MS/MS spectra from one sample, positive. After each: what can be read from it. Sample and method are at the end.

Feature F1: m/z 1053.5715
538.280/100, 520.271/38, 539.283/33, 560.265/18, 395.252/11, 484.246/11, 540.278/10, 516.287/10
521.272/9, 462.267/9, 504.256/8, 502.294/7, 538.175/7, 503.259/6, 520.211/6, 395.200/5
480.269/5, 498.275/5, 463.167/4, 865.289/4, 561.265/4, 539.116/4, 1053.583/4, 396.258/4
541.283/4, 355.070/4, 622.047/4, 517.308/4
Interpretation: The ion is C52H90N2NaO14S2+. Much of the strong signal is not assigned to this ion. Retention time: 4.4 min.

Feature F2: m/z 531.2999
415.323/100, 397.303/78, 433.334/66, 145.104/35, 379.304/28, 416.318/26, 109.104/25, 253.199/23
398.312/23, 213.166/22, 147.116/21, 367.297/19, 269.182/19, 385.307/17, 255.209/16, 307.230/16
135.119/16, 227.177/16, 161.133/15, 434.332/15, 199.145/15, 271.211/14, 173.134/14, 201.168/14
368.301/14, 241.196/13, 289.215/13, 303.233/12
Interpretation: The ion is C27H47O8S+. This scan alone may not settle the call. Retention time: 4.6 min.

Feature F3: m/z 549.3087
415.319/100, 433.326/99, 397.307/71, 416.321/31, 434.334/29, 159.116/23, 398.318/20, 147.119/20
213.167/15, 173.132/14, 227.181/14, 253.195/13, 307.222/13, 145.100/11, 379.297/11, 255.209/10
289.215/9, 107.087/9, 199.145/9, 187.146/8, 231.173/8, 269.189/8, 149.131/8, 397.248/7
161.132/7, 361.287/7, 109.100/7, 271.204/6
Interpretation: The ion is C27H49O9S+. This scan alone may not settle the call. Much of the strong signal is not assigned to this ion. Retention time: 4.6 min.

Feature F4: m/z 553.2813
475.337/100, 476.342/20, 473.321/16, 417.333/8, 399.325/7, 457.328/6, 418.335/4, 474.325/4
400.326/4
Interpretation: Best ion formula, uncertain: C27H46NaO8S+. Much of the strong signal is not assigned to this ion. Retention time: 4.7 min.

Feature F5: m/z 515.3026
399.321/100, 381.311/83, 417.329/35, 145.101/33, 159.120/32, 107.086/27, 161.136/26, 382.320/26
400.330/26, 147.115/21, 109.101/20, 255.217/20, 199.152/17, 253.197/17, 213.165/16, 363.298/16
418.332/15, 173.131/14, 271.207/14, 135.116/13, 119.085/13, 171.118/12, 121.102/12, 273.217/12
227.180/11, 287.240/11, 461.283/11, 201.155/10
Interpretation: The ion is C27H47O7S+. Much of the strong signal is not assigned to this ion. Retention time: 4.8 min.

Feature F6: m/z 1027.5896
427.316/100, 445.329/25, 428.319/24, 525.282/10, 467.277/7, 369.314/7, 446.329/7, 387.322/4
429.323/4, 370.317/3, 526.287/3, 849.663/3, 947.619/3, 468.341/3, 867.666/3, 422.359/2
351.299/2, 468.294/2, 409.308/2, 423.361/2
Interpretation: Best ion formula, uncertain: C52H92NaO14S2+. Retention time: 5.0 min.

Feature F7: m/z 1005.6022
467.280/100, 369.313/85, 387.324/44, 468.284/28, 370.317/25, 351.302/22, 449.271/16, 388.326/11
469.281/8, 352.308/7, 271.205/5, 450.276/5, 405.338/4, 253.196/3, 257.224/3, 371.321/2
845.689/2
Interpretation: Ion C52H93O14S2+, likely [2M+H]+ of C26H46O7S; structure open. Likely class: Steroids and steroid derivatives. Another ion of the same compound would help confirm this. Retention time: 5.1 min.

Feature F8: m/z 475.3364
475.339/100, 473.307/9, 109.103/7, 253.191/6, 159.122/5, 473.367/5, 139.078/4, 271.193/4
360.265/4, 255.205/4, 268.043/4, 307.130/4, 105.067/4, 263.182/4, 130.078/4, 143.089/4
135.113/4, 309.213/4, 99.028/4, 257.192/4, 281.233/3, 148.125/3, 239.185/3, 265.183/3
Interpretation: The ion is C27H48NaO5+. Another ion of the same compound would help confirm this. Retention time: 5.1 min.

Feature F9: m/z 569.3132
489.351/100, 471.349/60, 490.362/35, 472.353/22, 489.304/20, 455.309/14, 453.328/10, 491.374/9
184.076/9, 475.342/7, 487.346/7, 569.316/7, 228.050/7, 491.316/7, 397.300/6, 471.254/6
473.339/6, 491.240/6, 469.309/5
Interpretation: Best ion formula, uncertain: C28H50NaO8S+. This scan alone may not settle the call. Retention time: 5.3 min.

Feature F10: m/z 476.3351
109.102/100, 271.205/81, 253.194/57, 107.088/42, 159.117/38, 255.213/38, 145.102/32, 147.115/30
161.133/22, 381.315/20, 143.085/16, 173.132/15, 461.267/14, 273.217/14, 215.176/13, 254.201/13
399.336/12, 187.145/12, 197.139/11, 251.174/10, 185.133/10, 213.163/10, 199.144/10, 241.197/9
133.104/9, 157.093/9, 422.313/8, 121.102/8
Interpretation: Best ion formula, uncertain: C28H46NO5+. Retention time: 5.3 min.

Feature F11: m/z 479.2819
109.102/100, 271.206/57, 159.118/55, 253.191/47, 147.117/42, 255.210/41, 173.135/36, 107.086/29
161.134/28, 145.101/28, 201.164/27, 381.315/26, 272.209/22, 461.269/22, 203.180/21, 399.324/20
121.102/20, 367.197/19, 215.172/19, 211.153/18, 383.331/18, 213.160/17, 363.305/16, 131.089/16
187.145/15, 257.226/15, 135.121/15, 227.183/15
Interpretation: Best ion formula, uncertain: C27H43O5S+. This scan alone may not settle the call. Retention time: 5.3 min.

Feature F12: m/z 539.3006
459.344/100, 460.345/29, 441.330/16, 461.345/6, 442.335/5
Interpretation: Ion C27H48NaO7S+, likely [M+Na]+ of C27H48O7S; structure open. Retention time: 5.4 min.

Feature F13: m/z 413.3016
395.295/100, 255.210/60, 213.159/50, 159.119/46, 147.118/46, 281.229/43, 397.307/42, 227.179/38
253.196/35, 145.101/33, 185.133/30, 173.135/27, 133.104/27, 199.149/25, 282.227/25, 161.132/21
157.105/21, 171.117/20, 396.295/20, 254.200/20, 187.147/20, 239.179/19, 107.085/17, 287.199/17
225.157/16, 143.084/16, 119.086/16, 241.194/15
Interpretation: Ion C27H41O3+, likely [M+H-2H2O]+ of C27H44O5; structure open. Retention time: 5.7 min.
Possible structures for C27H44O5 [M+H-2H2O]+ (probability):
- 0.38 CC(=CCCC(C)C1CCC2C3C(O)CC4CC(O)CCC4(C)C3CC(O)C12C)C(=O)O
- 0.04 C=CCC(CC(C)C1CCC2C3C(O)CC4CC(O)CCC4(C)C3CC(O)C12C)C(=O)O
- 0.58 none of these

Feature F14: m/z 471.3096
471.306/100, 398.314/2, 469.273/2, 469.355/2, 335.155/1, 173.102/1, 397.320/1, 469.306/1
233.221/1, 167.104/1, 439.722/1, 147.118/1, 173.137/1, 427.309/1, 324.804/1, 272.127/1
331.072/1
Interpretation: Best ion formula, uncertain: C27H44NaO5+. This scan alone may not settle the call. Retention time: 5.7 min.

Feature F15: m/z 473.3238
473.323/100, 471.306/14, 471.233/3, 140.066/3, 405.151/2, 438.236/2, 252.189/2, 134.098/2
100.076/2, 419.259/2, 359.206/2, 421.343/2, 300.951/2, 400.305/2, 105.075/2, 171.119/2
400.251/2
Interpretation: The ion is C27H46NaO5+. This scan alone may not settle the call. Retention time: 5.8 min.

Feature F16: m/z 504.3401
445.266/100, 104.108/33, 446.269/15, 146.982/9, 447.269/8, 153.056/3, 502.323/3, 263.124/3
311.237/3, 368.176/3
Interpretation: A weak lead: LPC O-16:0, C24H52NO6P, [M+Na]+. Retention time: 6.0 min.

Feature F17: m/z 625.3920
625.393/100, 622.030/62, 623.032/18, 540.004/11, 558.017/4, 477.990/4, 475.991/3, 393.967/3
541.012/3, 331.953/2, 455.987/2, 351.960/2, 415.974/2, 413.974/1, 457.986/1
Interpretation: Best ion formula, uncertain: C30H59NO10P+. What was isolated is the M+1 isotope of that ion. Retention time: 6.1 min.

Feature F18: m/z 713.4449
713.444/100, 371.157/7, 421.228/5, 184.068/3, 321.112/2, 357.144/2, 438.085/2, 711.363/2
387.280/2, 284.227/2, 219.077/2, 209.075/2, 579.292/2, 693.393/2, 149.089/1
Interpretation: Best ion formula, uncertain: C36H66NaO12+. Another ion of the same compound would help confirm this. Retention time: 6.2 min.

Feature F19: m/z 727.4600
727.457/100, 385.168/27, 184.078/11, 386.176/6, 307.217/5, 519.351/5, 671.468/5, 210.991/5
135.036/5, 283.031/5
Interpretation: [M+Na]+ of C37H68O12; best candidate, uncertain: CCCCCCCCCc1ccc(OCCOCCOCCOCCOCCOCCOCCOCCOCCOCCOCCO)cc1. Another ion of the same compound would help confirm this. Retention time: 6.5 min.

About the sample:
Source given for the study: animalia
Instrument: maXis
Preparation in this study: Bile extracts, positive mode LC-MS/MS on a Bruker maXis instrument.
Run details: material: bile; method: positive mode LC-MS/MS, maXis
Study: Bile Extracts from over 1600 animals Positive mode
